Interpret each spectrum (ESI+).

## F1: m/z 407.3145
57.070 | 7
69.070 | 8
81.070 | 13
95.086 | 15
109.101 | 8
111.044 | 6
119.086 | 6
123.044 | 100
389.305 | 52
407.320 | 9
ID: Tentative composition C25H43O4+. Another ion of the same compound would help confirm this. Estimated probability 0.63. Retention 453 s.
Annotated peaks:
- 57.070 C4H9+
- 69.070 C5H9+
- 81.070 C6H9+
- 95.086 C7H11+
- 109.101 C8H13+
- 111.044 C6H7O2+
- 119.086 C9H11+
- 123.044 C7H7O2+
- 389.305 C25H41O3+ (H2O lost)
- 407.320 C25H43O4+ precursor

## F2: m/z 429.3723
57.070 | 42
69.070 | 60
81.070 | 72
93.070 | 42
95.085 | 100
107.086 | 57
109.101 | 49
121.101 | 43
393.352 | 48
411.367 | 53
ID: [M+H]+ of C29H48O2; a weak lead is CCC(CCC(C)C1CCC2C3C(=O)C=C4CC(O)CCC4(C)C3CCC12C)C(C)C or something close to it. Likely class: Steroids and steroid derivatives. Estimated probability 0.51. Retention 453 s.
Ranked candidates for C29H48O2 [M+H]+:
- 28% CCC(CCC(C)C1CCC2C3C(=O)C=C4CC(O)CCC4(C)C3CCC12C)C(C)C
- 8% Stigmastane-3,6-dione, CCC(CCC(C)C1CCC2C3CC(=O)C4CC(=O)CCC4(C)C3CCC12C)C(C)C
- 4% CCC(CCC(C)C1CCC2C3C(C=O)=C4CC(O)CCC4(C)C3CCC12C)C(C)C
- 3% CCC(CCC(C)C1CCC2C3C(=O)C(=O)C4CCCCC4(C)C3CCC12C)C(C)C
- 57% none of these
Annotated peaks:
- 57.070 C4H9+
- 69.070 C5H9+
- 81.070 C6H9+
- 93.070 C7H9+
- 95.085 C7H11+
- 107.086 C8H11+
- 109.101 C8H13+
- 393.352 C29H45+ (2 H2O lost)

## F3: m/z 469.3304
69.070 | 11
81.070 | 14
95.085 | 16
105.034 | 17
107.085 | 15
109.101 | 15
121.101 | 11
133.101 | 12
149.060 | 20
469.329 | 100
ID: Tentative composition C30H45O4+. A better scan would help confirm this. Estimated probability 0.82. Retention 453 s.
Annotated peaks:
- 69.070 C5H9+
- 81.070 C6H9+
- 95.085 C7H11+
- 105.034 C7H5O+
- 107.085 C8H11+
- 109.101 C8H13+
- 133.101 C10H13+
- 149.060 C9H9O2+
- 469.329 C30H45O4+ precursor

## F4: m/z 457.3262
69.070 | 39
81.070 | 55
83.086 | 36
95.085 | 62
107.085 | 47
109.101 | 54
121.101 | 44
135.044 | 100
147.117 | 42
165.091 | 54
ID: Low-mass fragments fit 147.117 C11H15+, 109.101 C8H13+, 107.085 C8H11+, 95.085 C7H11+, 83.086 C6H11+, 81.070 C6H9+, 69.070 C5H9+. Retention 455 s.

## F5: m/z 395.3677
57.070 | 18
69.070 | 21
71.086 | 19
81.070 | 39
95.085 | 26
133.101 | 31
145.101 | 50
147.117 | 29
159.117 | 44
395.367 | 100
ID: Ion C29H47+, likely [M+H-2H2O]+ of C29H50O2; structure open. Likely class: Steroids and steroid derivatives. Estimated probability 0.86. Retention 456 s.
Annotated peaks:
- 57.070 C4H9+
- 69.070 C5H9+
- 71.086 C5H11+
- 81.070 C6H9+
- 95.085 C7H11+
- 133.101 C10H13+
- 145.101 C11H13+
- 147.117 C11H15+
- 159.117 C12H15+
- 395.367 C29H47+ precursor

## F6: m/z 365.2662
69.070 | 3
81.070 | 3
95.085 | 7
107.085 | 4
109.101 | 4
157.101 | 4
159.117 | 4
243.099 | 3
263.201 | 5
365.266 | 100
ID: Tentative composition C20H38NaO4+. Another ion of the same compound would help confirm this. Estimated probability 0.74. Retention 457 s.
Annotated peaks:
- 69.070 C5H9+
- 81.070 C6H9+
- 95.085 C7H11+
- 107.085 C8H11+
- 109.101 C8H13+
- 157.101 C12H13+
- 159.117 C12H15+
- 263.201 C17H27O2+
- 365.266 C20H38NaO4+ precursor

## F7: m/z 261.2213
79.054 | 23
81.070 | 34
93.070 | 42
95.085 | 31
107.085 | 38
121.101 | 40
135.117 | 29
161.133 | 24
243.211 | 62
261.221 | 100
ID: Tentatively the lipid FA 18:3 (C18H30O2, [M+H-H2O]+). Estimated probability 0.54. Retention 458 s.
Annotated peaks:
- 79.054 C6H7+
- 81.070 C6H9+
- 93.070 C7H9+
- 95.085 C7H11+
- 107.085 C8H11+
- 135.117 C10H15+
- 161.133 C12H17+
- 243.211 C18H27+ (H2O lost)
- 261.221 C18H29O+ precursor

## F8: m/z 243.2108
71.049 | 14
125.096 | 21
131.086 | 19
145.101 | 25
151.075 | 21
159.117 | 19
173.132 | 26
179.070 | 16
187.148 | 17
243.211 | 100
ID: Composition C18H27+; not identified further. A better scan would help confirm this. Estimated probability 0.90. Retention 459 s.
Annotated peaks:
- 131.086 C10H11+
- 145.101 C11H13+ (C7H14 lost)
- 159.117 C12H15+ (C6H12 lost)
- 173.132 C13H17+ (C5H10 lost)
- 187.148 C14H19+ (C4H8 lost)
- 243.211 C18H27+ precursor

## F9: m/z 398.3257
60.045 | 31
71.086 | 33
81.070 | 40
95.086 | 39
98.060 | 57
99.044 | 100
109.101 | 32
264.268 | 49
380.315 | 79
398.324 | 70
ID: Tentative composition C23H44NO4+. Estimated probability 0.89. Retention 459 s.
Annotated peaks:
- 60.045 C2H6NO+
- 71.086 C5H11+
- 81.070 C6H9+
- 95.086 C7H11+
- 98.060 C5H8NO+
- 99.044 C5H7O2+
- 109.101 C8H13+
- 264.268 C18H34N+
- 380.315 C23H42NO3+ (H2O lost)
- 398.324 C23H44NO4+ precursor

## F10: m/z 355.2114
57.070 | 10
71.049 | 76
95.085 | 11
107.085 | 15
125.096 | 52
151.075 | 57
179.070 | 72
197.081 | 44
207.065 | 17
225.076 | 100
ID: Ion C19H31O6+, likely [M+H]+ of C19H30O6; structure open. Estimated probability 0.82. Retention 462 s.
Annotated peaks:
- 57.070 C4H9+
- 71.049 C4H7O+
- 95.085 C7H11+
- 107.085 C8H11+
- 125.096 C8H13O+
- 151.075 C9H11O2+
- 179.070 C10H11O3+
- 197.081 C10H13O4+
- 225.076 C11H13O5+

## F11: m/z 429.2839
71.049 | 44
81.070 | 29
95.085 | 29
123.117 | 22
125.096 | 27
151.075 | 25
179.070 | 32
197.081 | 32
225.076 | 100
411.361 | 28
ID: Ion C23H41O7+, likely [M+H]+ of C23H40O7; structure open. A better scan would help confirm this. Estimated probability 0.83. Retention 462 s.
Annotated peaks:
- 71.049 C4H7O+
- 81.070 C6H9+
- 95.085 C7H11+
- 123.117 C9H15+
- 125.096 C8H13O+
- 151.075 C9H11O2+
- 179.070 C10H11O3+
- 197.081 C10H13O4+
- 225.076 C11H13O5+

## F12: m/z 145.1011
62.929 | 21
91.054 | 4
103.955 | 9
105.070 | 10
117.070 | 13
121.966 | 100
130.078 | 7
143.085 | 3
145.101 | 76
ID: Composition C11H13+; not identified further. A better scan would help confirm this. Much of the strong signal is not assigned to this ion. Retention 463 s.

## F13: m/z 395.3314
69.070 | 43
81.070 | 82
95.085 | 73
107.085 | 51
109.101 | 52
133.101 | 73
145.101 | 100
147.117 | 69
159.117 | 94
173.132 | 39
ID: Composition C28H43O+; not identified further. Likely class: Steroids and steroid derivatives. A better scan would help confirm this. Estimated probability 0.90. Retention 463 s.
Annotated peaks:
- 69.070 C5H9+
- 81.070 C6H9+
- 95.085 C7H11+
- 107.085 C8H11+
- 109.101 C8H13+
- 133.101 C10H13+
- 145.101 C11H13+
- 147.117 C11H15+
- 159.117 C12H15+
- 173.132 C13H17+

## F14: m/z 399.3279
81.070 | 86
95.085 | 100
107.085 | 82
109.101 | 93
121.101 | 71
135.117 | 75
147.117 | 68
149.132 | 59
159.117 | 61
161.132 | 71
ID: Low-mass fragments fit 161.132 C12H17+, 159.117 C12H15+, 149.132 C11H17+, 147.117 C11H15+, 135.117 C10H15+, 109.101 C8H13+, 107.085 C8H11+, 95.085 C7H11+, 81.070 C6H9+. Formula candidates: C24H47O2S+ (score 0.12, explains 100%). Retention 464 s.

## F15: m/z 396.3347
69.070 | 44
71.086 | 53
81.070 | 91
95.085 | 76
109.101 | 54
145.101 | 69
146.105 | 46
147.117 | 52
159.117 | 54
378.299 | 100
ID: Tentative composition C28H43O+. The selected precursor is its M+1 isotope peak. Estimated probability 0.67. Retention 464 s.

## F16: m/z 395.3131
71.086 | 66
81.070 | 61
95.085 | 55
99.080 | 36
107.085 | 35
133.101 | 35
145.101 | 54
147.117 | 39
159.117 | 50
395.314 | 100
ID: Tentative composition C24H43O4+. Estimated probability 0.79. Retention 465 s.
Annotated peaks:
- 71.086 C5H11+
- 81.070 C6H9+
- 95.085 C7H11+
- 99.080 C6H11O+
- 107.085 C8H11+
- 133.101 C10H13+
- 145.101 C11H13+
- 147.117 C11H15+
- 159.117 C12H15+
- 395.314 C24H43O4+ precursor

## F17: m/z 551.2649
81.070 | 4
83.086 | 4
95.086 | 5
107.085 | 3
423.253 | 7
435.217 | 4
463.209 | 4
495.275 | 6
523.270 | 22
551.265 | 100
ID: Precursor loses CO to 523.270. Low-mass fragments fit 107.085 C8H11+, 95.086 C7H11+, 83.086 C6H11+, 81.070 C6H9+. Retention 467 s.

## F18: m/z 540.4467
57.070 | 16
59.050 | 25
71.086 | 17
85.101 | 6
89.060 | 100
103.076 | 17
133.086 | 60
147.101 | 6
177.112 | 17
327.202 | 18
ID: [M+NH4]+ of C28H58O8; a weak lead is CCCCCCCCCCCCCCOCCOCCOCCOCCOCCOCCOCCO or something close to it. Likely class: Organooxygen compounds. Estimated probability 0.57. Retention 468 s.
Ranked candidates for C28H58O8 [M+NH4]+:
- 57% CCCCCCCCCCCCCCOCCOCCOCCOCCOCCOCCOCCO
- 43% none of these
Annotated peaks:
- 57.070 C4H9+
- 59.050 C3H7O+
- 71.086 C5H11+
- 85.101 C6H13+
- 103.076 C5H11O2+
- 147.101 C7H15O3+
- 327.202 C14H31O8+

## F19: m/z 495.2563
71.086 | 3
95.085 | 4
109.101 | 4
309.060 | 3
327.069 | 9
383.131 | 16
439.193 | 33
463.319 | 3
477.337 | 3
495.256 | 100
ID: Ion C24H40NaO9+, likely [M+Na]+ of C24H40O9; structure open. Another ion of the same compound would help confirm this. Estimated probability 0.77. Retention 468 s.
Annotated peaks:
- 71.086 C5H11+
- 95.085 C7H11+
- 109.101 C8H13+
- 327.069 C12H16NaO9+
- 383.131 C16H24NaO9+
- 439.193 C20H32NaO9+ (C4H8 lost)
- 495.256 C24H40NaO9+ precursor

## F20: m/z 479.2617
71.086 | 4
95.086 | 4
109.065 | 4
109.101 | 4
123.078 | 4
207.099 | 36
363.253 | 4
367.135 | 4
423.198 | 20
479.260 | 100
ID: Tentative composition C24H40NaO8+. Estimated probability 0.61. Retention 469 s.
Ranked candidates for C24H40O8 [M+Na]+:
- 23% CC(C)COC(=O)C1C(C(=O)OCC(C)C)C(C(=O)OCC(C)C)C1C(=O)OCC(C)C
- 77% none of these
Annotated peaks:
- 71.086 C5H11+
- 95.086 C7H11+
- 109.065 C7H9O+
- 109.101 C8H13+
- 123.078 C6H12NaO+
- 207.099 C10H16NaO3+
- 363.253 C22H35O4+
- 423.198 C20H32NaO8+ (C4H8 lost)
- 479.260 C24H40NaO8+ precursor

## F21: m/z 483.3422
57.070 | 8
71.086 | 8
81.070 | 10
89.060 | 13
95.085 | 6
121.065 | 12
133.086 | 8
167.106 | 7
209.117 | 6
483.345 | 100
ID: Tentative composition C29H48NaO4+. Another ion of the same compound would help confirm this. Estimated probability 0.69. Retention 469 s.
Annotated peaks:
- 57.070 C4H9+
- 71.086 C5H11+
- 81.070 C6H9+
- 95.085 C7H11+
- 121.065 C8H9O+
- 167.106 C10H15O2+
- 209.117 C12H17O3+
- 483.345 C29H48NaO4+ precursor

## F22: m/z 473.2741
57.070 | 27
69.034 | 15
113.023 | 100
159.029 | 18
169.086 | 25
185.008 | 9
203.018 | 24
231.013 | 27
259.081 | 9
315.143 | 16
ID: Ion C24H41O9+, likely [M+H]+ of C24H40O9; structure open. Likely class: Carboxylic acids and derivatives. Estimated probability 0.82. Retention 472 s.
Ranked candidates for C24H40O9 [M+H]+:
- 15% tetrabutyl oxolane-2,3,4,5-tetracarboxylate, CCCCOC(=O)C1OC(C(=O)OCCCC)C(C(=O)OCCCC)C1C(=O)OCCCC
- 13% tetrakis(2-methylpropyl) oxolane-2,3,4,5-tetracarboxylate, CC(C)COC(=O)C1OC(C(=O)OCC(C)C)C(C(=O)OCC(C)C)C1C(=O)OCC(C)C
- 72% none of these
Annotated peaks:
- 57.070 C4H9+
- 69.034 C4H5O+
- 113.023 C5H5O3+
- 159.029 C6H7O5+
- 169.086 C9H13O3+
- 185.008 C7H5O6+
- 203.018 C7H7O7+
- 231.013 C8H7O8+
- 259.081 C11H15O7+
- 315.143 C15H23O7+

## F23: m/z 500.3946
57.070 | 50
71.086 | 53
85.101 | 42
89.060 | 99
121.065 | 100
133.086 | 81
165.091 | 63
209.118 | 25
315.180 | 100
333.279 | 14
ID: [M+NH4]+ of C28H50O6; a weak lead is CCCCCCCCCCCCc1ccc(OCCOCCOCCOCCOCCO)cc1 or something close to it. Likely class: Benzene and substituted derivatives. Estimated probability 0.51. Retention 473 s.
Ranked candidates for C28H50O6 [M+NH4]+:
- 17% CCCCCCCCCCCCc1ccc(OCCOCCOCCOCCOCCO)cc1
- 5% CCCCCCCCCC(C)(C)c1ccc(OCCOCCOCCOCCOCCO)cc1 (in silico)
- 78% none of these
Annotated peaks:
- 57.070 C4H9+
- 71.086 C5H11+
- 85.101 C6H13+
- 121.065 C8H9O+
- 165.091 C10H13O2+
- 209.118 C12H17O3+
- 315.180 C16H27O6+

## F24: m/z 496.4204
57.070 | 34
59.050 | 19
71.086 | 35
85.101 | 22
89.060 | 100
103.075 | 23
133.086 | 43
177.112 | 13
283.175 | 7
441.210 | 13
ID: [M+NH4]+ of C26H54O7; a weak lead is 3,6,9,12,15,18-Hexaoxadotriacontan-1-ol, CCCCCCCCCCCCCCOCCOCCOCCOCCOCCOCCO or something close to it. Likely class: Organooxygen compounds. Estimated probability 0.56. Retention 474 s.
Ranked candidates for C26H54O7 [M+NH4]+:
- 56% 3,6,9,12,15,18-Hexaoxadotriacontan-1-ol, CCCCCCCCCCCCCCOCCOCCOCCOCCOCCOCCO
- 44% none of these
Annotated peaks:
- 57.070 C4H9+
- 59.050 C3H7O+
- 71.086 C5H11+
- 85.101 C6H13+
- 103.075 C5H11O2+
- 283.175 C12H27O7+

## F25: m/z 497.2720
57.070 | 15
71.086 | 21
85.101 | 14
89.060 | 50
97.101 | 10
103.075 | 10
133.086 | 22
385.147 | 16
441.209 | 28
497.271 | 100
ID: Ion C24H42NaO9+, likely [M+Na]+ of C24H42O9; structure open. A better scan would help confirm this. Estimated probability 0.86. Retention 475 s.
Annotated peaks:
- 57.070 C4H9+
- 71.086 C5H11+
- 85.101 C6H13+
- 89.060 C4H9O2+
- 97.101 C7H13+
- 103.075 C5H11O2+
- 133.086 C6H13O3+
- 385.147 C16H26NaO9+
- 441.209 C20H34NaO9+ (C4H8 lost)
- 497.271 C24H42NaO9+ precursor

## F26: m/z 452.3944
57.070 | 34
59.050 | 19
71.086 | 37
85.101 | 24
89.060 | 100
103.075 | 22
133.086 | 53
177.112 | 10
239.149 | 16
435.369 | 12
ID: [M+NH4]+ of C24H50O6; a weak lead is CCCCCCCCCCCCCCOCCOCCOCCOCCOCCO or something close to it. Likely class: Organooxygen compounds. Estimated probability 0.53. Retention 477 s.
Ranked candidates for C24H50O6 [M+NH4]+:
- 53% CCCCCCCCCCCCCCOCCOCCOCCOCCOCCO
- 47% none of these
Annotated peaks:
- 57.070 C4H9+
- 59.050 C3H7O+
- 71.086 C5H11+
- 85.101 C6H13+
- 103.075 C5H11O2+
- 239.149 C10H23O6+
- 435.369 C24H51O6+ (NH3 lost)

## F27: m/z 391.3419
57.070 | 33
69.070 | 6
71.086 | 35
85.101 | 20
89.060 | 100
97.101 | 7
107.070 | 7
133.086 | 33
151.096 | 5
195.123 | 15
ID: [M+H]+ of C22H46O5; a weak lead is 2-[2-[2-(2-tetradecoxyethoxy)ethoxy]ethoxy]ethanol, CCCCCCCCCCCCCCOCCOCCOCCOCCO or something close to it. Likely class: Organooxygen compounds. Estimated probability 0.64. Retention 479 s.
Ranked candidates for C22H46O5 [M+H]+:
- 64% 2-[2-[2-(2-tetradecoxyethoxy)ethoxy]ethoxy]ethanol, CCCCCCCCCCCCCCOCCOCCOCCOCCO
- 36% none of these
Annotated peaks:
- 57.070 C4H9+
- 69.070 C5H9+
- 71.086 C5H11+
- 85.101 C6H13+
- 97.101 C7H13+
- 107.070 C4H11O3+
- 151.096 C6H15O4+
- 195.123 C8H19O5+

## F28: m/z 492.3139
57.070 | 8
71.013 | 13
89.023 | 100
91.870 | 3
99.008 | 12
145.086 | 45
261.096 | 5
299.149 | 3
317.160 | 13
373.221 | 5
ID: Ion C24H46NO9+, likely [M+NH4]+ of C24H42O9; structure open. Estimated probability 0.74. Retention 479 s.
Annotated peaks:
- 57.070 C4H9+
- 71.013 C3H3O2+
- 89.023 C3H5O3+
- 99.008 C4H3O3+
- 145.086 C7H13O3+
- 261.096 C11H17O7+
- 317.160 C15H25O7+
- 373.221 C19H33O7+

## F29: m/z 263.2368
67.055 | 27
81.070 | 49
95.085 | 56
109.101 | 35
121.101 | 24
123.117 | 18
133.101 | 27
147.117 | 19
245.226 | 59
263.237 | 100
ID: Composition C18H31O+; not identified further. Estimated probability 1.00. Retention 481 s.
Annotated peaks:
- 67.055 C5H7+
- 81.070 C6H9+
- 95.085 C7H11+
- 109.101 C8H13+
- 123.117 C9H15+
- 133.101 C10H13+
- 147.117 C11H15+
- 245.226 C18H29+ (H2O lost)
- 263.237 C18H31O+ precursor

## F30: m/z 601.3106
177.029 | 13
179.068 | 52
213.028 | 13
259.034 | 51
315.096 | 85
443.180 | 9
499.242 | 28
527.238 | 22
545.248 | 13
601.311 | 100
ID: Ion C28H51NaO10P+, likely [M+Na]+ of C28H51O10P; structure open. Estimated probability 0.82. Retention 483 s.
Annotated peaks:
- 177.029 C4H11NaO4P+
- 179.068 C8H12NaO3+
- 213.028 C7H11NaO4P+
- 259.034 C8H13NaO6P+
- 315.096 C12H21NaO6P+
- 443.180 C19H33NaO8P+
- 499.242 C23H41NaO8P+
- 527.238 C24H41NaO9P+ (C4H10O lost)
- 545.248 C24H43NaO10P+ (C4H8 lost)
- 601.311 C28H51NaO10P+ precursor

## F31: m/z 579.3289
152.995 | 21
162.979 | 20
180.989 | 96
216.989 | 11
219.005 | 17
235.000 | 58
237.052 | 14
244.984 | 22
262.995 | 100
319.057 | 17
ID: Ion C28H52O10P+, likely [M+H]+ of C28H51O10P; structure open. Estimated probability 0.86. Retention 483 s.
Ranked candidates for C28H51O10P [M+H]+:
- 18% CCCCOC(=O)CC(C(=O)OCCCC)P(=O)(OCCCC)C(CC(=O)OCCCC)C(=O)OCCCC (in silico)
- 82% none of these
Annotated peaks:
- 152.995 C3H6O5P+
- 162.979 C4H4O5P+
- 180.989 C4H6O6P+
- 216.989 C7H6O6P+
- 219.005 C7H8O6P+
- 235.000 C7H8O7P+
- 237.052 C8H14O6P+
- 244.984 C8H6O7P+
- 262.995 C8H8O8P+

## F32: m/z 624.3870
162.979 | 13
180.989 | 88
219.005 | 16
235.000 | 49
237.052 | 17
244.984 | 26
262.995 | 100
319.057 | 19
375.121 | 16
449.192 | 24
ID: Tentative composition C30H59NO10P+. Estimated probability 0.67. Retention 485 s.
Annotated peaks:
- 162.979 C4H4O5P+
- 180.989 C4H6O6P+
- 219.005 C7H8O6P+
- 235.000 C7H8O7P+
- 237.052 C8H14O6P+
- 244.984 C8H6O7P+
- 262.995 C8H8O8P+
- 319.057 C12H16O8P+

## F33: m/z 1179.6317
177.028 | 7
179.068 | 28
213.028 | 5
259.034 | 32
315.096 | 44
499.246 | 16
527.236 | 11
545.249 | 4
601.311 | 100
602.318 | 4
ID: Ion C56H102NaO20P2+, likely [2M+Na]+ of C28H51O10P; structure open. Another ion of the same compound would help confirm this. Estimated probability 0.80. Retention 486 s.
Annotated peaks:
- 177.028 C4H11NaO4P+
- 179.068 C8H12NaO3+
- 213.028 C7H11NaO4P+
- 259.034 C8H13NaO6P+
- 315.096 C12H21NaO6P+

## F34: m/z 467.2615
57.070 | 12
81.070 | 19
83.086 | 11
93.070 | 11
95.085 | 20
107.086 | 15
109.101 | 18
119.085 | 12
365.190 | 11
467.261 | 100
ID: Tentative composition C23H40NaO8+. A better scan would help confirm this. Estimated probability 0.78. Retention 486 s.
Annotated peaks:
- 57.070 C4H9+
- 81.070 C6H9+
- 83.086 C6H11+
- 93.070 C7H9+
- 95.085 C7H11+
- 107.086 C8H11+
- 109.101 C8H13+
- 119.085 C9H11+
- 467.261 C23H40NaO8+ precursor

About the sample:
Source given for the study: environmental samples
Instrument: Q Exactive
Method: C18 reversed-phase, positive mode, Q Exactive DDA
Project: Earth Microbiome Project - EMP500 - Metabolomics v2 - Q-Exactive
